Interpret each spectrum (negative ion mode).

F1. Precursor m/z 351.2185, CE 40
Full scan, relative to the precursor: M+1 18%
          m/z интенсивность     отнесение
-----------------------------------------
      156.991          18.9
      189.129          90.8    C13H17O-
      216.836          18.5
      233.118          43.3
      271.208         100.0 C19H27O- (loss of CH4O4)
      302.295          24.7
      308.166          21.1
      313.675          18.9
      315.196          44.6
Annotation: Likely formula C20H32O5 ([M-H]-, ion C20H31O5-). This scan alone may not settle the call. Estimated probability 0.84. Elutes at 688 s.
Possible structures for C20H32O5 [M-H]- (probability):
  CCCCCC(O)C=CC1C(=O)CC(O)C1CCCCC=CC(=O)O, p=0.08
  PGI2, CCCCCC(O)C=CC1C(O)CC2OC(=CCCCC(=O)O)CC21, p=0.07
  Prostaglandin H2, CCCCCC(O)C=CC1C2CC(OO2)C1CC=CCCCC(=O)O, p=0.06
  PGD2 (LMFA03010004), CCCCCC(O)C=CC1C(=O)CC(O)C1CC=CCCCC(=O)O, p=0.04
  none of these, p=0.75

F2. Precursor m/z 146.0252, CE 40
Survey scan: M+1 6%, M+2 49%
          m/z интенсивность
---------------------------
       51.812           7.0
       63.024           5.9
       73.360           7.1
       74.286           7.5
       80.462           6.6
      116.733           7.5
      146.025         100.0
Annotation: Best ion formula, uncertain: C8H4NO2-. This scan alone may not settle the call. Elutes at 688 s.

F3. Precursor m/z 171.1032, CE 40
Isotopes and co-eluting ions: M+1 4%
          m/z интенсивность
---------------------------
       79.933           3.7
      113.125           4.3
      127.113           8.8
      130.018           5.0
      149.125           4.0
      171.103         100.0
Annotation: Best ion formula, uncertain: C9H15O3-. Elutes at 689 s.

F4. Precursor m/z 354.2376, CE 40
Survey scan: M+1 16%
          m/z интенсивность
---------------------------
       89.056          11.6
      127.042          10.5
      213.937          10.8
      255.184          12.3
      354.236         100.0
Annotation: The ion is C20H33O5-. The selected precursor is its M+1 isotope peak. Elutes at 690 s.

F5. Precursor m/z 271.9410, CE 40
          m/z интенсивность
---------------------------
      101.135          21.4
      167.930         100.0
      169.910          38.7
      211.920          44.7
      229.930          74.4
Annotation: Likely inorganic or metal-containing ion. Estimated probability 0.80. The spectrum may be mixed. Elutes at 690 s.

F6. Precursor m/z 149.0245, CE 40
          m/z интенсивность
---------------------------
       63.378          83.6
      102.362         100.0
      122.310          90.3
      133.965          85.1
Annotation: Best ion formula, uncertain: C8H5O3-. This scan alone may not settle the call. Some main peaks are unassigned, so the spectrum may be mixed. Elutes at 691 s.

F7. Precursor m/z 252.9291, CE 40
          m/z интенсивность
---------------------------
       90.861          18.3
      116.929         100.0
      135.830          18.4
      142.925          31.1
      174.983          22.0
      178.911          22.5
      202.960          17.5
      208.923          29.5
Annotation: Likely inorganic or metal-containing ion. Estimated probability 0.80. The spectrum may be mixed. Elutes at 692 s.

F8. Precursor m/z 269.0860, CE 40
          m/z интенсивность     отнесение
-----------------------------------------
       51.977           6.0
       55.020           5.9
      205.125          23.5 C13H17O2- (loss of O2S)
      251.167           7.5
      269.087         100.0 C13H17O4S- (precursor)
Annotation: Best ion formula, uncertain: C13H17O4S-. This scan alone may not settle the call. Estimated probability 0.81. The spectrum may be mixed. Elutes at 692 s.

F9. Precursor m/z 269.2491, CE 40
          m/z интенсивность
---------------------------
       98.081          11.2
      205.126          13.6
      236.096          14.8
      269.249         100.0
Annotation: The ion is C17H33O2-. The spectrum may be mixed. Elutes at 695 s.

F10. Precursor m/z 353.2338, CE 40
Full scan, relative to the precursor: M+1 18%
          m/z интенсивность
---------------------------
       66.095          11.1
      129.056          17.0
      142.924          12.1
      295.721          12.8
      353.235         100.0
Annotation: Best ion formula, uncertain: C20H33O5-. Elutes at 695 s.

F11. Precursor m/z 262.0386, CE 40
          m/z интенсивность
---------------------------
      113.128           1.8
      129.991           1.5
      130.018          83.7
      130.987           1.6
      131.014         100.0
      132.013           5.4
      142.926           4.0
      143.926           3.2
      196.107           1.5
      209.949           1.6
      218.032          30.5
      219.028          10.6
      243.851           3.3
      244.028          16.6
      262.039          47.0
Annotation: Likely metal adduct ion. Estimated probability 0.60. Elutes at 696 s.

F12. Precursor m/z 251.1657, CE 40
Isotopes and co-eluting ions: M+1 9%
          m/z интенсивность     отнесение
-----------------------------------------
       57.035          89.6      C3H5O-
      147.811          22.6
      207.176          34.8 C14H23O- (loss of CO2)
      251.165         100.0 C15H23O3- (precursor)
Annotation: Likely formula C15H24O3 ([M-H]-, ion C15H23O3-). Estimated probability 0.71. Elutes at 698 s.
Possible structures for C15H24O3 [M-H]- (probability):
  7-methylidene-10-oxo-4-propan-2-ylundec-5-enoic acid, C=C(C=CC(CCC(=O)O)C(C)C)CCC(C)=O, p=0.12
  none of these, p=0.88

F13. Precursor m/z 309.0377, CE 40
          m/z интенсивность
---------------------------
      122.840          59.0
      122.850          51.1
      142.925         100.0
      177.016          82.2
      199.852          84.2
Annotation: Likely inorganic or metal-containing ion. Estimated probability 0.65. The spectrum may be mixed. Elutes at 698 s.

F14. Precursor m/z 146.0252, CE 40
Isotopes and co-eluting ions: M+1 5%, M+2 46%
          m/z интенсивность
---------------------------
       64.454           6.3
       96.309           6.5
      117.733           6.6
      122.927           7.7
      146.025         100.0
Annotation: Best ion formula, uncertain: C8H4NO2-. This scan alone may not settle the call. Elutes at 699 s.

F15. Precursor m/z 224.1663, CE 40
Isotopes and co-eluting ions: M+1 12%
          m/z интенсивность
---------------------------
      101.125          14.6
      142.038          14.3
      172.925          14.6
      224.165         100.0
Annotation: Best ion formula, uncertain: C13H22NO2-. This scan alone may not settle the call. Elutes at 699 s.

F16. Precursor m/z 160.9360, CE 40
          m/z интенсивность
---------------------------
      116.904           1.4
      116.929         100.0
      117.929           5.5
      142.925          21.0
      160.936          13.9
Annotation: Likely inorganic or metal-containing ion. Estimated probability 0.80. Elutes at 699 s.

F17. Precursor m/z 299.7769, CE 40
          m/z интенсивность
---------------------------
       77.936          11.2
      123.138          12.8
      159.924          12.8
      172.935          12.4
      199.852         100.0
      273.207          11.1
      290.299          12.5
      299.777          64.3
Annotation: Likely inorganic or metal-containing ion. Estimated probability 0.65. The spectrum may be mixed. Elutes at 701 s.

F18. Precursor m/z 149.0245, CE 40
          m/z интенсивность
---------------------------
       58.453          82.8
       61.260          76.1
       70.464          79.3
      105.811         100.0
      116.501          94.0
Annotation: Best ion formula, uncertain: C8H5O3-. This scan alone may not settle the call. Some main peaks are unassigned, so the spectrum may be mixed. Elutes at 702 s.

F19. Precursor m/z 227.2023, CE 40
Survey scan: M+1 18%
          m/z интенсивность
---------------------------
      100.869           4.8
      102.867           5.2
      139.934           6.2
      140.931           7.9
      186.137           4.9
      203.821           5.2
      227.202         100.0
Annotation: Likely formula C14H28O2 ([M-H]-, ion C14H27O2-). Elutes at 702 s.

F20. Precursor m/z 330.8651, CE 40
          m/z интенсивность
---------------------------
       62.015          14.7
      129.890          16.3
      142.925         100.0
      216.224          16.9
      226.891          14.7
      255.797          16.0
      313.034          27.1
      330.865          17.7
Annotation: Likely inorganic or metal-containing ion. Estimated probability 0.65. The spectrum may be mixed. Elutes at 703 s.

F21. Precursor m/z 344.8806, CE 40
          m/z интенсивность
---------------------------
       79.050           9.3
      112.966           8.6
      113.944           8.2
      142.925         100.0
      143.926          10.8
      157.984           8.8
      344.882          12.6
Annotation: Likely inorganic or metal-containing ion. Estimated probability 0.65. Elutes at 703 s.

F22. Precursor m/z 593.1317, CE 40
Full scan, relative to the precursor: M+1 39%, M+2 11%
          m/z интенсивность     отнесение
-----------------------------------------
      121.030         100.0     C7H5O2-
      126.122          10.6
      209.046          54.4    C10H9O5-
      257.260          10.4
      302.277          16.8
      320.911          11.5
      395.160          10.4
Annotation: Best ion formula, uncertain: C30H25O13-. This scan alone may not settle the call. Estimated probability 0.75. Elutes at 704 s.

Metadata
Organism or sample type: Mus musculus
Mass spectrometer: Thermo Q Exactive HF hybrid Orbitrap
Strain: FVB129 (wild-type control for FMR1)
Genotype: wild type
Material: anterior cingulate cortex
Sample metadata: treatment: WT; chromatography: Reversed phase; Thermo Hypersil GOLD aQ (100 x 2.1mm,1.9um); sample source: Anterior Cingulate Cortex
Data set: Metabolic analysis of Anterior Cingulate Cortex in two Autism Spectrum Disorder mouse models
